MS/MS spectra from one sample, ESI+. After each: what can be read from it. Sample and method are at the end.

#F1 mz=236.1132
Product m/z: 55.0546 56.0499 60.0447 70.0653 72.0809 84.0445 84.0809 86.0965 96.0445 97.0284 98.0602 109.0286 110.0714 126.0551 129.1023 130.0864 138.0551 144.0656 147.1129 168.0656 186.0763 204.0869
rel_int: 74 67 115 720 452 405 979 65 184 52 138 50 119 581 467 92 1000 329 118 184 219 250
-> [M+H]+ of C9H17NO6; a weak lead is Methyl 2-acetamido-2-deoxy-glucopyranoside, COC1OC(CO)C(O)C(O)C1NC(C)=O or something close to it. Confidence 0.68. Observed at 0.4 min.
Candidates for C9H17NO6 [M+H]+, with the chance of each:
- Methyl 2-acetamido-2-deoxy-glucopyranoside, COC1OC(CO)C(O)C(O)C1NC(C)=O: 20%
- COC1C(O)C(CO)OC(O)C1NC(C)=O: 3%
- none of these: 77%
Peak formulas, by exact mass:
- m/z 55.0546 C4H7+
- m/z 56.0499 C3H6N+
- m/z 60.0447 C2H6NO+
- m/z 70.0653 C4H8N+
- m/z 72.0809 C4H10N+
- m/z 84.0445 C4H6NO+
- m/z 84.0809 C5H10N+
- m/z 86.0965 C5H12N+
- m/z 96.0445 C5H6NO+
- m/z 97.0284 C5H5O2+
- m/z 98.0602 C5H8NO+
- m/z 109.0286 C6H5O2+
- m/z 126.0551 C6H8NO2+
- m/z 130.0864 C6H12NO2+
- m/z 138.0551 C7H8NO2+ (C2H10O4 lost)
- m/z 144.0656 C6H10NO3+ (C3H8O3 lost)
- m/z 168.0656 C8H10NO3+ (CH8O3 lost)
- m/z 186.0763 C8H12NO4+ (CH6O2 lost)
- m/z 204.0869 C8H14NO5+ (CH4O lost)

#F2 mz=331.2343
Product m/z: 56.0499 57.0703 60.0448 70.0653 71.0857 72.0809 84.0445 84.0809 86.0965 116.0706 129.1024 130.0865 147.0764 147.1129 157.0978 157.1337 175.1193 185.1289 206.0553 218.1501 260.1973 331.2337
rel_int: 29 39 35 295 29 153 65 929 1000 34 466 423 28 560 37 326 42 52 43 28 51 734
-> [M+H]+ of C15H30N4O4; a weak lead is alanylisoleucyllysine, CCC(C)C(NC(=O)C(C)N)C(=O)NC(CCCCN)C(=O)O or something close to it. Confidence 0.51. Observed at 0.4 min.
Candidates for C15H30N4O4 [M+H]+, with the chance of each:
- alanylisoleucyllysine, CCC(C)C(NC(=O)C(C)N)C(=O)NC(CCCCN)C(=O)O: 8%
- alanylleucyllysine, CC(C)CC(NC(=O)C(C)N)C(=O)NC(CCCCN)C(=O)O: 6%
- none of these: 86%
Peak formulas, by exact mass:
- m/z 70.0653 C4H8N+
- m/z 72.0809 C4H10N+
- m/z 84.0445 C4H6NO+
- m/z 84.0809 C5H10N+
- m/z 86.0965 C5H12N+
- m/z 129.1024 C6H13N2O+
- m/z 130.0865 C6H12NO2+
- m/z 147.1129 C6H15N2O2+
- m/z 157.1337 C8H17N2O+
- m/z 175.1193 C6H15N4O2+
- m/z 185.1289 C9H17N2O2+
- m/z 260.1973 C12H26N3O3+ (C3H5NO lost)
- m/z 331.2337 precursor

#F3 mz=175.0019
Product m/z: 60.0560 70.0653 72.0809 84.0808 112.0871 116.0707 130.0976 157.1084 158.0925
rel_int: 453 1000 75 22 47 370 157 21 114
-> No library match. No confident formula. Observed at 0.4 min.

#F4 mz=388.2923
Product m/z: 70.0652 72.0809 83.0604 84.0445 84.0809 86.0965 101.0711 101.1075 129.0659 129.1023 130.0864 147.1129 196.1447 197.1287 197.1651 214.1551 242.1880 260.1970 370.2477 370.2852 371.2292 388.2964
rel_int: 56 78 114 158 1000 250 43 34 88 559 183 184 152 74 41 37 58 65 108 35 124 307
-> [M+H]+ of C18H37N5O4; a weak lead is Lys-Lys-Leu, CC(C)CC(NC(=O)C(CCCCN)NC(=O)C(N)CCCCN)C(=O)O or something close to it. Confidence 0.52. Observed at 0.4 min.
Peak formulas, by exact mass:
- m/z 70.0652 C4H8N+
- m/z 72.0809 C4H10N+
- m/z 83.0604 C4H7N2+
- m/z 84.0445 C4H6NO+
- m/z 84.0809 C5H10N+
- m/z 86.0965 C5H12N+
- m/z 101.0711 C4H9N2O+
- m/z 129.0659 C5H9N2O2+
- m/z 129.1023 C6H13N2O+
- m/z 130.0864 C6H12NO2+
- m/z 147.1129 C6H15N2O2+
- m/z 196.1447 C10H18N3O+
- m/z 197.1287 C10H17N2O2+
- m/z 197.1651 C11H21N2O+
- m/z 260.1970 C12H26N3O3+
- m/z 388.2964 precursor

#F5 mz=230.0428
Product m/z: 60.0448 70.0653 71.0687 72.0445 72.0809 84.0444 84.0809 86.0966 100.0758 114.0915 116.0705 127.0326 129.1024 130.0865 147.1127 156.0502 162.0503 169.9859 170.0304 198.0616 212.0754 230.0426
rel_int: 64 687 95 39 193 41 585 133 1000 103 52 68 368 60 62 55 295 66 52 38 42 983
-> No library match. Candidate ion formulas, none certain: C5H13NO7P+, score 0.16. Fragments with one fitting formula: 116.0705 C5H10NO2+, 72.0809 C4H10N+, 70.0653 C4H8N+, 60.0448 C2H6NO+. Possible markers: 70.0653 (proline immonium). Observed at 0.3 min.

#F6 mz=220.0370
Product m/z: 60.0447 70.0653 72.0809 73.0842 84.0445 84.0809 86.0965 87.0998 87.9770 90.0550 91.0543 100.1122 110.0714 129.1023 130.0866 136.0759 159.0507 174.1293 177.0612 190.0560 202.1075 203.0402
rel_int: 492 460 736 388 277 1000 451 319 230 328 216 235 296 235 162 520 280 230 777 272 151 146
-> Tentatively Tyrosine, NC(Cc1ccc(O)cc1)C(=O)O (C9H11NO3, [M+K]+). Observed at 0.4 min.

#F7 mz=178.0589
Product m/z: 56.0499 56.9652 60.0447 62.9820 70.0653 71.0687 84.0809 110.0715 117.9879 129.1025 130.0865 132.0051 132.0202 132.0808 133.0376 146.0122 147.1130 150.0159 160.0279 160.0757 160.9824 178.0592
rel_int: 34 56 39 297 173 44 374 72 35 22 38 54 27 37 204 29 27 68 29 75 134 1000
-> Composition C6H9N3NaO2+; not identified further. Observed at 0.3 min.

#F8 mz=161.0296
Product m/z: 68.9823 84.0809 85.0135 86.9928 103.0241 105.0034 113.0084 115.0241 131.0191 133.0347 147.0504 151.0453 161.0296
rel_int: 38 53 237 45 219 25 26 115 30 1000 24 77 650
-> Likely magnesium adduct ion: MgC4H9O5+. Confidence 0.59. Observed at 0.3 min.

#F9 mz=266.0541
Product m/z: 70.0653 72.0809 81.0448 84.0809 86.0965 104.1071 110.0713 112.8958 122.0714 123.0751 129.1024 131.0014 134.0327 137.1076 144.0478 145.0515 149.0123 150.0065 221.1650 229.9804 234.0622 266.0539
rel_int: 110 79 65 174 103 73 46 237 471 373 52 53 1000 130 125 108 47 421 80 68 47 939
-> Tentatively Deoxycytidine, N=c1ccn(C2CC(O)C(CO)O2)c(O)n1 (C9H13N3O4, [M+K]+). Confidence 0.63. Observed at 0.3 min.
Candidates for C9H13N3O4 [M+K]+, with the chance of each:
- Deoxycytidine, N=c1ccn(C2CC(O)C(CO)O2)c(O)n1: 63%
- none of these: 37%
Peak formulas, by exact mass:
- m/z 70.0653 C4H8N+
- m/z 72.0809 C4H10N+
- m/z 81.0448 C4H5N2+
- m/z 84.0809 C5H10N+
- m/z 86.0965 C5H12N+
- m/z 110.0713 C5H8N3+
- m/z 122.0714 C6H8N3+
- m/z 129.1024 C6H13N2O+
- m/z 131.0014 C5H4KN2+
- m/z 137.1076 C8H13N2+
- m/z 145.0515 C9H7NO+•
- m/z 149.0123 C5H6KN2O+
- m/z 150.0065 C4H5KN3O+
- m/z 266.0539 precursor

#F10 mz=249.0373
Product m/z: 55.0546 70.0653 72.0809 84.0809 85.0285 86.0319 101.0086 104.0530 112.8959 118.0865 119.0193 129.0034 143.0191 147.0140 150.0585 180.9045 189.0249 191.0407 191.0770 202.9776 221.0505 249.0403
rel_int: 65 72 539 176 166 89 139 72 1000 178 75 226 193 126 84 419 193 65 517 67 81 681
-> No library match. No confident formula. Fragments with one fitting formula: 85.0285 C4H5O2+, 72.0809 C4H10N+, 70.0653 C4H8N+, 55.0546 C4H7+. Observed at 0.3 min.

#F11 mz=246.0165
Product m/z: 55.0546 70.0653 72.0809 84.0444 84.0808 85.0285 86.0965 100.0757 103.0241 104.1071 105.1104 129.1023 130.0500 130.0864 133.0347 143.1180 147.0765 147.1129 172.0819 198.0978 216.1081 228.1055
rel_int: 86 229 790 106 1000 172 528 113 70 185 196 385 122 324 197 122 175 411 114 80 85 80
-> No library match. No confident formula. Fragments with one fitting formula: 130.0500 C5H8NO3+, 85.0285 C4H5O2+, 84.0444 C4H6NO+, 70.0653 C4H8N+, 55.0546 C4H7+. Possible markers: 70.0653 (proline immonium). Observed at 0.4 min.

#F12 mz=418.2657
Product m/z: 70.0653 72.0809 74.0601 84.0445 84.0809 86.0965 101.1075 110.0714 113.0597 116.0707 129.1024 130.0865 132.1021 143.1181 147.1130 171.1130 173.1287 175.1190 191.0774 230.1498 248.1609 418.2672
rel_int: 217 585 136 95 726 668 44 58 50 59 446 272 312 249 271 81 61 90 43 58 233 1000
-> Likely formula C18H35N5O6 ([M+H]+, ion C18H36N5O6+). Likely class: Polypeptides. Confidence 0.87. Observed at 0.4 min.
Peak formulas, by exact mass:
- m/z 70.0653 C4H8N+
- m/z 72.0809 C4H10N+
- m/z 74.0601 C3H8NO+
- m/z 84.0445 C4H6NO+
- m/z 84.0809 C5H10N+
- m/z 86.0965 C5H12N+
- m/z 101.1075 C5H13N2+
- m/z 110.0714 C5H8N3+
- m/z 113.0597 C6H9O2+
- m/z 116.0707 C5H10NO2+
- m/z 129.1024 C6H13N2O+
- m/z 130.0865 C6H12NO2+
- m/z 132.1021 C6H14NO2+
- m/z 143.1181 C7H15N2O+
- m/z 147.1130 C6H15N2O2+
- m/z 171.1130 C8H15N2O2+
- m/z 173.1287 C8H17N2O2+
- m/z 175.1190 C6H15N4O2+
- m/z 191.0774 C5H11N4O4+
- m/z 230.1498 C10H20N3O3+
- m/z 248.1609 C10H22N3O4+
- m/z 418.2672 precursor

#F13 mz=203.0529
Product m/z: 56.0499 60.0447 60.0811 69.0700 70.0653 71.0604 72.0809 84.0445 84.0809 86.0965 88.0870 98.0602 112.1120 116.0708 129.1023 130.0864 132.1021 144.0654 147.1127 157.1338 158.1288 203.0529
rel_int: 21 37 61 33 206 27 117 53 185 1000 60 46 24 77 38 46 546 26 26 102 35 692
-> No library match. No confident formula. Fragments with one fitting formula: 84.0445 C4H6NO+. Observed at 0.4 min.

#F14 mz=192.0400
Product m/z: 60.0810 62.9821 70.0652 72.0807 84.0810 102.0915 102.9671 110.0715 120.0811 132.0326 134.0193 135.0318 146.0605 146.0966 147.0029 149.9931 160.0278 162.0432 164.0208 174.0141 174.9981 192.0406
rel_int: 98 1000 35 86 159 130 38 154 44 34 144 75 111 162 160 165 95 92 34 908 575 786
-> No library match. No confident formula. Precursor loses C3H6 to 149.9931. Observed at 0.3 min.

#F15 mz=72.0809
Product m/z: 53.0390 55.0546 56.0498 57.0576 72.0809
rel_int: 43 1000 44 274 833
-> Composition C4H10N+; not identified further. May be an in-source fragment. Confidence 1.00. Observed at 0.4 min.
Peak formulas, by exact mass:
- m/z 55.0546 C4H7+ (NH3 lost)
- m/z 56.0498 C3H6N+ (CH4 lost)
- m/z 72.0809 precursor

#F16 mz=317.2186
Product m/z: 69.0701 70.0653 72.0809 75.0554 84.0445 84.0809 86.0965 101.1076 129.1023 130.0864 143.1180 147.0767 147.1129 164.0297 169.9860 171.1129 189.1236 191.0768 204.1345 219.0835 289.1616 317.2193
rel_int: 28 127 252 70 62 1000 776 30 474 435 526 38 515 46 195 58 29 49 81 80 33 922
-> [M+H]+ of C14H28N4O4; a weak lead is glycylisoleucyllysine, CCC(C)C(NC(=O)CN)C(=O)NC(CCCCN)C(=O)O or something close to it. Likely class: Polypeptides. Confidence 0.51. Observed at 0.4 min.
Candidates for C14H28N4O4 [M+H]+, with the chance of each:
- glycylisoleucyllysine, CCC(C)C(NC(=O)CN)C(=O)NC(CCCCN)C(=O)O: 9%
- glycylleucyllysine, CC(C)CC(NC(=O)CN)C(=O)NC(CCCCN)C(=O)O: 4%
- none of these: 87%
Peak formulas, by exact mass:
- m/z 70.0653 C4H8N+
- m/z 72.0809 C4H10N+
- m/z 75.0554 C2H7N2O+
- m/z 84.0445 C4H6NO+
- m/z 84.0809 C5H10N+
- m/z 86.0965 C5H12N+
- m/z 129.1023 C6H13N2O+
- m/z 130.0864 C6H12NO2+
- m/z 143.1180 C7H15N2O+
- m/z 147.1129 C6H15N2O2+
- m/z 171.1129 C8H15N2O2+
- m/z 191.0768 C5H11N4O4+
- m/z 204.1345 C8H18N3O3+
- m/z 317.2193 precursor

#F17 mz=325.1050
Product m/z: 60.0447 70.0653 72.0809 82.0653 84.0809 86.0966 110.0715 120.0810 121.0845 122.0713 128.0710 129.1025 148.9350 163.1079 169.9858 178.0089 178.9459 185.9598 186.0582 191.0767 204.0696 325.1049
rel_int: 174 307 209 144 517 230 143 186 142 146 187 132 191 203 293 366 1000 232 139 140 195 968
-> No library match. No confident formula. Fragments with one fitting formula: 163.1079 C6H15N2O3+, 129.1025 C6H13N2O+, 128.0710 C6H10NO2+, 122.0713 C6H8N3+, 120.0810 C8H10N+, 110.0715 C5H8N3+, 86.0966 C5H12N+, 84.0809 C5H10N+, 82.0653 C5H8N+, 72.0809 C4H10N+, 70.0653 C4H8N+, 60.0447 C2H6NO+. Possible markers: 120.0810 (phenylalanine immonium), 86.0966 (leucine or isoleucine immonium), 84.0809 (lysine or pipecolate immonium). Observed at 0.4 min.

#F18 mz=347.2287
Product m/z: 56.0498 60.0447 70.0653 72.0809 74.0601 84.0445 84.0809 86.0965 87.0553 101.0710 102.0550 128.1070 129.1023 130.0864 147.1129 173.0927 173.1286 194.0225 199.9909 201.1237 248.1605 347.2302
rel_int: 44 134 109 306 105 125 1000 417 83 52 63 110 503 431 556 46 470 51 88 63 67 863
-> [M+H]+ of C15H30N4O5; a weak lead is serylisoleucyllysine, CCC(C)C(NC(=O)C(N)CO)C(=O)NC(CCCCN)C(=O)O or something close to it. Likely class: Polypeptides. Confidence 0.52. Observed at 0.4 min.
Candidates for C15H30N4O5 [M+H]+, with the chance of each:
- isoleucylseryllysine, CCC(C)C(N)C(=O)NC(CO)C(=O)NC(CCCCN)C(=O)O: 13%
- Leu-Ser-Lys, CC(C)CC(N)C(=O)NC(CO)C(=O)NC(CCCCN)C(=O)O: 9%
- serylisoleucyllysine, CCC(C)C(NC(=O)C(N)CO)C(=O)NC(CCCCN)C(=O)O: 6%
- serylleucyllysine, CC(C)CC(NC(=O)C(N)CO)C(=O)NC(CCCCN)C(=O)O: 5%
- none of these: 67%
Peak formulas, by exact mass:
- m/z 56.0498 C3H6N+
- m/z 60.0447 C2H6NO+
- m/z 70.0653 C4H8N+
- m/z 72.0809 C4H10N+
- m/z 74.0601 C3H8NO+
- m/z 84.0445 C4H6NO+
- m/z 84.0809 C5H10N+
- m/z 86.0965 C5H12N+
- m/z 87.0553 C3H7N2O+
- m/z 101.0710 C4H9N2O+
- m/z 102.0550 C4H8NO2+
- m/z 128.1070 C7H14NO+
- m/z 129.1023 C6H13N2O+
- m/z 130.0864 C6H12NO2+
- m/z 147.1129 C6H15N2O2+
- m/z 173.0927 C7H13N2O3+
- m/z 173.1286 C8H17N2O2+
- m/z 201.1237 C9H17N2O3+
- m/z 248.1605 C10H22N3O4+ (C5H9NO lost)
- m/z 347.2302 precursor

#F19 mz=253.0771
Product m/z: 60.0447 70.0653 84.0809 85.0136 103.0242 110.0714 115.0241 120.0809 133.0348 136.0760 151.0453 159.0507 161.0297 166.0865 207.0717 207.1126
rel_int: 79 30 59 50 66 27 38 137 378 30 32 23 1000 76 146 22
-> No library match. No confident formula. Precursor loses CH2O2 to 207.0717. Fragments with one fitting formula: 120.0809 C8H10N+, 84.0809 C5H10N+, 60.0447 C2H6NO+. Observed at 0.4 min.

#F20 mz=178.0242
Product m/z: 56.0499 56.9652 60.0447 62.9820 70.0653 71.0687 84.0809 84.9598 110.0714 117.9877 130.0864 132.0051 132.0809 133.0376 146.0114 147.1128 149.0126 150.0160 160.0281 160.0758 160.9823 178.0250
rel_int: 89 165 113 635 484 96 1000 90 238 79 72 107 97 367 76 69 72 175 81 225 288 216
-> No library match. No confident formula. Observed at 0.4 min.

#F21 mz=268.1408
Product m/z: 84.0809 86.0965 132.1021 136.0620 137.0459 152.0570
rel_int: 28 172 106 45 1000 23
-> Likely formula C11H17N5O3 ([M+H]+, ion C11H18N5O3+). Likely class: Carboxylic acids and derivatives. Confidence 0.90. Observed at 0.5 min.
Peak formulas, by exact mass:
- m/z 86.0965 C5H12N+
- m/z 132.1021 C6H14NO2+
- m/z 136.0620 C5H6N5+
- m/z 137.0459 C5H5N4O+

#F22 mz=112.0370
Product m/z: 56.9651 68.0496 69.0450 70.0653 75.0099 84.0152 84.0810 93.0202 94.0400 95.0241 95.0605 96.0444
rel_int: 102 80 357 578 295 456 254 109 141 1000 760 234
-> Composition C3H7NNaO2+; not identified further. May be an in-source fragment. Observed at 0.3 min.

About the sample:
Organism: Mus musculus
MS platform: Q Exactive
Time: 12 days post infection
Method: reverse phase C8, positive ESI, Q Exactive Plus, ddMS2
Health: Chagas disease
Material: cecum tissue
Treatment: Trypanosoma cruzi infection
Title: Mice GIMap Large-Intestine Positive
Repository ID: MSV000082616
